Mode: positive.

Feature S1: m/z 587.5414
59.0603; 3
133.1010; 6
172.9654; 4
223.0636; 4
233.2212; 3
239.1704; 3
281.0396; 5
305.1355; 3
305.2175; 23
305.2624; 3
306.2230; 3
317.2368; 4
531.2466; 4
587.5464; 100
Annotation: Tentatively N-[2-(hexadecanoylamino)ethyl]octadecanamide, CCCCCCCCCCCCCCCCCC(=O)NCCNC(=O)CCCCCCCCCCCCCCC or a related isomer (C36H72N2O2, [M+Na]+). This ion alone may not settle the call. Retention time: 195 s.
Peak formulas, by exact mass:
  59.0603 = C2H7N2+
  133.1010 = C10H13+
  239.1704 = C11H24N2NaO2+
  305.2175 = C16H30N2NaO2+
  587.5464 = precursor

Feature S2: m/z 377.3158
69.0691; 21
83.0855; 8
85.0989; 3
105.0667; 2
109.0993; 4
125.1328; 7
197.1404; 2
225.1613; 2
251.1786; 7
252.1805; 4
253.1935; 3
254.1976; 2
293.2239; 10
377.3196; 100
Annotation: Tentative composition C28H41+. Retention time: 201 s.
Peak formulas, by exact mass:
  69.0691 = C5H9+
  83.0855 = C6H11+
  109.0993 = C8H13+
  125.1328 = C9H17+
  225.1613 = C17H21+
  251.1786 = C19H23+
  253.1935 = C19H25+
  293.2239 = C22H29+ loss of C6H12
  377.3196 = precursor

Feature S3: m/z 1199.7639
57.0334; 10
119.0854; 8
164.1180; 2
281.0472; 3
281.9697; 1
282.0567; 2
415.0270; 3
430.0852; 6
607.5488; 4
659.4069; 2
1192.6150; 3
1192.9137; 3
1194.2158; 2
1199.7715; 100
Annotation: [M+Na]+ of C73H108O12, probably Antioxidant 1010, CC(C)(C)c1cc(CCC(=O)OCC(COC(=O)CCc2cc(C(C)(C)C)c(O)c(C(C)(C)C)c2)(COC(=O)CCc2cc(C(C)(C)C)c(O)c(C(C)(C)C)c2)COC(=O)CCc2cc(C(C)(C)C)c(O)c(C(C)(C)C)c2)cc(C(C)(C)C)c1O. A better scan would help confirm this. Retention time: 204 s.
Peak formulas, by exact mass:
  57.0334 = C3H5O+
  119.0854 = C9H11+
  1199.7715 = precursor
Possible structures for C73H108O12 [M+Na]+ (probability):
  Antioxidant 1010, CC(C)(C)c1cc(CCC(=O)OCC(COC(=O)CCc2cc(C(C)(C)C)c(O)c(C(C)(C)C)c2)(COC(=O)CCc2cc(C(C)(C)C)c(O)c(C(C)(C)C)c2)COC(=O)CCc2cc(C(C)(C)C)c(O)c(C(C)(C)C)c2)cc(C(C)(C)C)c1O: 0.89
  none of these: 0.11

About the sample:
Species: Antarctic bacteria
Instrument: Agilent QTOF
Preparation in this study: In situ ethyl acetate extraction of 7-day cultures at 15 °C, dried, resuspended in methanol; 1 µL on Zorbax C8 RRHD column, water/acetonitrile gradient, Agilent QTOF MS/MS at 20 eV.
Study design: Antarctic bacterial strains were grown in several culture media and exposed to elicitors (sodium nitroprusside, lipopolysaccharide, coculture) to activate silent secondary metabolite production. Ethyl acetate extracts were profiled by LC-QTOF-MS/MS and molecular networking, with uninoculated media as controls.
Treatment: sodium nitroprusside (SNP)
Medium: R2YE
Study: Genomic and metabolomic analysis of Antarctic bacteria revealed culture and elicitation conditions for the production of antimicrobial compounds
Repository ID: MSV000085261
